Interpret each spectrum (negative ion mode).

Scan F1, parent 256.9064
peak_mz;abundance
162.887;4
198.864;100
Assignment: Likely inorganic or metal-containing ion. A better scan would help confirm this. Eluted at 20.4 min. CE 21.5.

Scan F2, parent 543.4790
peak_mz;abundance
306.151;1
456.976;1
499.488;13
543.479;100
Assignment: Best ion formula, uncertain: C36H63O3-. Eluted at 20.4 min. CE 21.5.
Peaks:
- 499.488 C35H63O- (CO2 lost)
- 543.479 C36H63O3- precursor

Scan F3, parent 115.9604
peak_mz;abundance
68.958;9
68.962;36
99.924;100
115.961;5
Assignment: Likely inorganic or metal-containing ion. The spectrum may be mixed. Eluted at 20.4 min. CE 21.5.

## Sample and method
Species: Solanum lycopersicum
Acquired on: Thermo Q Exactive Plus Orbitrap
Study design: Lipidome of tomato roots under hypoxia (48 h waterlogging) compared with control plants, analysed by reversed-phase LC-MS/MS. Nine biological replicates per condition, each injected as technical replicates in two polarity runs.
This injection: method: C30 reversed phase, negative mode; strain: Moneymaker; material: roots; treatment: hypoxia (48 h waterlogging); extract: isopropanol/chloroform/methanol lipid extraction
Data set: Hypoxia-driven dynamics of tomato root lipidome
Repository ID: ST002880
